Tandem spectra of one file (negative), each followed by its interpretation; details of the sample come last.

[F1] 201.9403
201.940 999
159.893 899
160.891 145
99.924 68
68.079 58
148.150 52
Reads as inorganic or metal-containing ion. (p = 0.80). RT 1545 s. CE 21.5.

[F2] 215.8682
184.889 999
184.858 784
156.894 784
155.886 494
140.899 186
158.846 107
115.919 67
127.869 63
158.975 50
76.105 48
Reads as inorganic or metal-containing ion. (p = 0.80). RT 1935 s. CE 21.5.

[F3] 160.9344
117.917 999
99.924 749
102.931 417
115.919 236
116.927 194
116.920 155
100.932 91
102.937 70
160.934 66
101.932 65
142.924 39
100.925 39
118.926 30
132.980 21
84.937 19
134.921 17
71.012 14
Reads as inorganic or metal-containing ion. (p = 0.80) The spectrum may be mixed. RT 1408 s. CE 21.5.

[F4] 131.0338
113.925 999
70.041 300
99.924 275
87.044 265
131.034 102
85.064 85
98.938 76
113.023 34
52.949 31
Unassigned. The spectrum may be mixed. RT 2353 s. CE 21.5.

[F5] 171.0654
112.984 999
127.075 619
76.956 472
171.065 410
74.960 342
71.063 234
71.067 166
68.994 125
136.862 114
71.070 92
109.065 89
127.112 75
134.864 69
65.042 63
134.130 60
Losses from the precursor: CO2 to 127.075. The spectrum may be mixed. RT 1777 s. CE 21.5.

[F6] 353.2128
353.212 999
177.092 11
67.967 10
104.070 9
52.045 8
Best ion formula, uncertain: C23H29O3-. This scan alone may not settle the call. RT 1831 s. CE 21.5.

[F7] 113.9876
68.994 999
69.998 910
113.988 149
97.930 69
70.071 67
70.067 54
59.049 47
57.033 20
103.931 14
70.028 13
Losses from the precursor: CO2 to 69.998. RT 1583 s. CE 21.5.

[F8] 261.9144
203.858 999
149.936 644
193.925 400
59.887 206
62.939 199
Reads as inorganic or metal-containing ion. (p = 0.65). RT 2432 s. CE 21.5.

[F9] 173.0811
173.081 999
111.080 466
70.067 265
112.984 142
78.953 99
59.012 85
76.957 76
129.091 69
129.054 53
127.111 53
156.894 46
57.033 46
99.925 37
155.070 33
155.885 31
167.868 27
Losses from the precursor: CO2 to 129.091. RT 1979 s. CE 21.5.

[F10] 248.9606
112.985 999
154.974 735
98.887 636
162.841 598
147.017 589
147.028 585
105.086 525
Reads as inorganic or metal-containing ion. (p = 0.65). RT 2432 s. CE 21.5.

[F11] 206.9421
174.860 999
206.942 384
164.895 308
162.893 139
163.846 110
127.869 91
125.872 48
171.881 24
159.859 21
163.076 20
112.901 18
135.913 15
Reads as inorganic or metal-containing ion. (p = 0.80) The spectrum may be mixed. RT 2043 s. CE 21.5.

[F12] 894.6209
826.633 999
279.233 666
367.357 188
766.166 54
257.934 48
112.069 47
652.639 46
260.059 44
Best ion formula, uncertain: C48H90NNaO10P-. Another ion of the same compound would help confirm this. (p = 0.53). RT 1428 s. CE 21.5.
Assigned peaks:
279.233 C18H31O2-
367.357 C24H47O2-
826.633 C47H89NO8P-

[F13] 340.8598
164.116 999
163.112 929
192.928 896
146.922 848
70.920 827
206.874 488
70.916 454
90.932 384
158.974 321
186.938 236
Reads as inorganic or metal-containing ion. (p = 0.65) The spectrum may be mixed. RT 1450 s. CE 21.5.

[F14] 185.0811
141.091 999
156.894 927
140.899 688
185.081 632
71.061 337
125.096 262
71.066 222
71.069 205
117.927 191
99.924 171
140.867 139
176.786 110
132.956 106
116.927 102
Losses from the precursor: CO2 to 141.091. RT 2446 s. CE 21.5.

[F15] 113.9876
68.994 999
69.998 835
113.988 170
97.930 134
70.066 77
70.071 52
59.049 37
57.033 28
Losses from the precursor: CO2 to 69.998. RT 1470 s. CE 21.5.

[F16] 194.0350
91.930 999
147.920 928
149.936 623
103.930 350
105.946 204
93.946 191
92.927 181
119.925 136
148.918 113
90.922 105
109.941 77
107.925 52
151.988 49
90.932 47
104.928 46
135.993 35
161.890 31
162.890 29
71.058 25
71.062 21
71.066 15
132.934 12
Reads as inorganic or metal-containing ion. (p = 0.80) The spectrum may be mixed. RT 1331 s. CE 21.5.

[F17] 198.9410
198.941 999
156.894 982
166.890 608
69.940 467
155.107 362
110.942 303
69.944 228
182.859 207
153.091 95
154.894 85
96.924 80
Reads as inorganic or metal-containing ion. (p = 0.65) The spectrum may be mixed. RT 1572 s. CE 21.5.

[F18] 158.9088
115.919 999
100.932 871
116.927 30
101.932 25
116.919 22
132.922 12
Reads as inorganic or metal-containing ion. (p = 0.80) The spectrum may be mixed. RT 1406 s. CE 21.5.

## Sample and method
Source: Solanum lycopersicum
Instrument: Thermo Q Exactive Plus Orbitrap
Preparation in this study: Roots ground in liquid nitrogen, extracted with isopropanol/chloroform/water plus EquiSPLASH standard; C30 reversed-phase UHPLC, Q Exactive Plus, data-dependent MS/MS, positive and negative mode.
Material: roots
Treatment: control (no waterlogging)
Extract: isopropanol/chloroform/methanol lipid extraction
Method: C30 reversed phase, negative mode
Strain: Moneymaker
Title: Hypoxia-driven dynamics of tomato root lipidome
